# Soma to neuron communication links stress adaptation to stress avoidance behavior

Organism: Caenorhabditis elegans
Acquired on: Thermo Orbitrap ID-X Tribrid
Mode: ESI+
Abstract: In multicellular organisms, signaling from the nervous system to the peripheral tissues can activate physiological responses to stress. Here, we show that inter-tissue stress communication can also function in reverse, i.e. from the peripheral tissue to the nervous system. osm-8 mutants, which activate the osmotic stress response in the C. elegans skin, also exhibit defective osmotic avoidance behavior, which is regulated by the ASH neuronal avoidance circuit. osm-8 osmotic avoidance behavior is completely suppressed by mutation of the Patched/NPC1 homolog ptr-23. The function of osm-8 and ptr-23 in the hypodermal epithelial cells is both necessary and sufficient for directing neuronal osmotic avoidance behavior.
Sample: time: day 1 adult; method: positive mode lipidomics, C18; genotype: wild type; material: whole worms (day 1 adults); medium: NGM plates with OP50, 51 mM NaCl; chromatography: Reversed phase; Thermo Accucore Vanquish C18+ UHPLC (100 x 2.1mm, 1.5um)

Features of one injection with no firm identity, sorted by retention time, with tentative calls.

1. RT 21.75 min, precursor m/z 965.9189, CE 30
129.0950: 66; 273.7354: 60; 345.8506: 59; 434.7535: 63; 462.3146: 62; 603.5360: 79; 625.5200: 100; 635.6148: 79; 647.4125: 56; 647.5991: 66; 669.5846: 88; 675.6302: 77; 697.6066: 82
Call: Best ion formula, uncertain: C60H121N2O6+. Another ion of the same compound would help confirm this. The spectrum may be mixed.

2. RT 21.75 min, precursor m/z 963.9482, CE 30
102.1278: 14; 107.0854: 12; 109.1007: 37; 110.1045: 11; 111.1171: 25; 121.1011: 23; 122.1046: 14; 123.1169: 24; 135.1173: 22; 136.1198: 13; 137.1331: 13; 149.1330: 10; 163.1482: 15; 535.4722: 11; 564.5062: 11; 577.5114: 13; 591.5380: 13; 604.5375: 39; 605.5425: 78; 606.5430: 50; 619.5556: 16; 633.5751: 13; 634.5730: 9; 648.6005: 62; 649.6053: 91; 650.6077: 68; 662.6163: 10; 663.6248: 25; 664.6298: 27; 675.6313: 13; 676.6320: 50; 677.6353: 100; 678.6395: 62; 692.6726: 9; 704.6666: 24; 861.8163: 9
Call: By mass alone: 163.1482 C12H19+, 123.1169 C9H15+, 121.1011 C9H13+, 109.1007 C8H13+, 107.0854 C8H11+, 102.1278 C6H16N+. Formula: undetermined. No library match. The spectrum may be mixed.

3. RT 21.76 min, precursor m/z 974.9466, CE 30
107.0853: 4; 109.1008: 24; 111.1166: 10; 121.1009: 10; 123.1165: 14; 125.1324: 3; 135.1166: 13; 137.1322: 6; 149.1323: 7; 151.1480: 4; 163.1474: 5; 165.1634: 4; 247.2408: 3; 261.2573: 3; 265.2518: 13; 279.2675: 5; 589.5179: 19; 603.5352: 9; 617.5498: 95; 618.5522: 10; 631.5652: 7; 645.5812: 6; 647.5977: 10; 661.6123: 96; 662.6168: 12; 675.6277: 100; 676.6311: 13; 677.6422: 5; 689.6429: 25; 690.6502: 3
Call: By mass alone: 149.1323 C11H17+, 137.1322 C10H17+, 135.1166 C10H15+, 123.1165 C9H15+, 121.1009 C9H13+, 111.1166 C8H15+, 109.1008 C8H13+. Formula: undetermined. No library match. The spectrum may be mixed.

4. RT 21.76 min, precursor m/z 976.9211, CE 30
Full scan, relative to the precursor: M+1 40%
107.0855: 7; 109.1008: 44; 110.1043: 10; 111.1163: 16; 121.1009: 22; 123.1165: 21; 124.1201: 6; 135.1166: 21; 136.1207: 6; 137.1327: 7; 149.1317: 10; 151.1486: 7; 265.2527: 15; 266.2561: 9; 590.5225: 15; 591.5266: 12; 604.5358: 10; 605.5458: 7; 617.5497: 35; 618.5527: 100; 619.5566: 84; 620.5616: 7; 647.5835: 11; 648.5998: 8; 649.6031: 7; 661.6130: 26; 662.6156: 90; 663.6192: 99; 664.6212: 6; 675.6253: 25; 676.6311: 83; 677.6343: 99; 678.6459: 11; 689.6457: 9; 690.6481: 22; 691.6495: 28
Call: Best ion formula, uncertain: C62H120NO6+. What was isolated is the M+2 isotope of that ion.

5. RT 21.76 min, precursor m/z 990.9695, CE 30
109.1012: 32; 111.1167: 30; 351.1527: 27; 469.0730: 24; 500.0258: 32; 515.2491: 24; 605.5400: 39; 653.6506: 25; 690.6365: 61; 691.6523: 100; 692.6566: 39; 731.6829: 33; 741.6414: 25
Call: By mass alone: 111.1167 C8H15+, 109.1012 C8H13+. Formula: undetermined. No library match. The spectrum may be mixed.

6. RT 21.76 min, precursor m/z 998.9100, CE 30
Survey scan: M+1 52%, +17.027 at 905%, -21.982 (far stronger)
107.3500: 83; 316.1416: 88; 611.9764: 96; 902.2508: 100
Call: Best ion formula, uncertain: C64H120NO6+. A better scan would help confirm this. Some main peaks are unassigned, so the spectrum may be mixed.

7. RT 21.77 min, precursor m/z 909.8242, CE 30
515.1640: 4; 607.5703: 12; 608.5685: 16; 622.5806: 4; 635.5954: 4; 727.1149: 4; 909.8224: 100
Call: Best ion formula, uncertain: C58H110NaO5+. Another ion of the same compound would help confirm this. The spectrum may be mixed.

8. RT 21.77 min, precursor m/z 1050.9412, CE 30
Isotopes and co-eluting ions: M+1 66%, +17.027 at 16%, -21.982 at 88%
117.0691: 10 (C9H9+); 119.0859: 17 (C9H11+); 121.1015: 8 (C9H13+); 123.1171: 9 (C9H15+); 131.0852: 20 (C10H11+); 133.1005: 10 (C10H13+); 145.1006: 14 (C11H13+); 159.1173: 15 (C12H15+); 171.1171: 14 (C13H15+); 173.1339: 9; 183.1175: 8; 190.9662: 8; 201.1639: 34 (C15H21+); 267.2124: 19; 285.2230: 12; 353.3049: 30 (C22H41O3+); 453.4294: 29 (C29H57O3+); 637.5184: 15 (C42H69O4+); 637.9329: 8; 731.6913: 100 (C48H91O4+); 732.6967: 11; 737.6543: 17; 767.5629: 8
Call: C68H124NO6+; most likely C68H120O6 as [M+NH4]+. No structure assigned. (p = 0.95)

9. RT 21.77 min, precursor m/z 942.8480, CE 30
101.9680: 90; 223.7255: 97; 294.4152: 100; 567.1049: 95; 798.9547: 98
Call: Best ion formula, uncertain: C60H112NO6+. Some main peaks are unassigned, so the spectrum may be mixed. The spectrum may be mixed.

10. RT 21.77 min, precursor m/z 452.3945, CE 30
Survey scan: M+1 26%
88.1117: 30; 89.0594: 78; 103.9852: 30; 133.0858: 80; 138.0930: 29; 214.0799: 31; 239.1489: 100 (C10H23O6+); 303.9347: 38; 357.9028: 31
Call: Best ion formula, uncertain: C24H54NO6+. Class: Organooxygen compounds. (p = 0.80)

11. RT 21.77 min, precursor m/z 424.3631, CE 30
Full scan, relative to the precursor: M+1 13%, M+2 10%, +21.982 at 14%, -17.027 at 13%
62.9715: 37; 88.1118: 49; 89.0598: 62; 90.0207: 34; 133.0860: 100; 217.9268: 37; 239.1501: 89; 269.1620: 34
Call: Best ion formula, uncertain: C22H50NO6+.

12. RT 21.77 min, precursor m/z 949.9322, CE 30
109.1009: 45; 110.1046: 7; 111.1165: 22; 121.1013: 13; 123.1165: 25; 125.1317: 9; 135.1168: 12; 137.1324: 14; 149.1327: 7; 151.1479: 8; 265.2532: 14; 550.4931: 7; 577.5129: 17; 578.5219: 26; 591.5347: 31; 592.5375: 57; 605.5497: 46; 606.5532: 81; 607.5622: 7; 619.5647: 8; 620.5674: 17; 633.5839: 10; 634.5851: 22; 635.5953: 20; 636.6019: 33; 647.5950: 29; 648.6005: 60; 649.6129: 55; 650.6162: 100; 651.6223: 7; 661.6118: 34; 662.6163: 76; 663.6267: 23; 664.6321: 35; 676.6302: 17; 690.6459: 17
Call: By mass alone: 151.1479 C11H19+, 137.1324 C10H17+, 135.1168 C10H15+, 123.1165 C9H15+, 121.1013 C9H13+, 111.1165 C8H15+, 109.1009 C8H13+. Formula: undetermined. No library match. The spectrum may be mixed.

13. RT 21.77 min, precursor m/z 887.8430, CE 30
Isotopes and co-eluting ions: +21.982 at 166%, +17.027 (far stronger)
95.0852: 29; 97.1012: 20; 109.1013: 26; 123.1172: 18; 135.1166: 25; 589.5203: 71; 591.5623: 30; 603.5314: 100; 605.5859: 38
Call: Best ion formula, uncertain: C58H111O5+.

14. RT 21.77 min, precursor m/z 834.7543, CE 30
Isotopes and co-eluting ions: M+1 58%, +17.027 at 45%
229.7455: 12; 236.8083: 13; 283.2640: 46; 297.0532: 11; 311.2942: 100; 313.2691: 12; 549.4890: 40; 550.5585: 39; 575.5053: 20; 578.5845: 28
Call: Best ion formula, uncertain: C52H100NO6+. A better scan would help confirm this.

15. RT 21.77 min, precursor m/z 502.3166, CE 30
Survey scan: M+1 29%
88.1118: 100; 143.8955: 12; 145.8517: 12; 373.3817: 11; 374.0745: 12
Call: By mass alone: 88.1118 C5H14N+. Ranked ion formulas (unconfirmed): C29H44NO6+ (score 0.22, explains 42%). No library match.
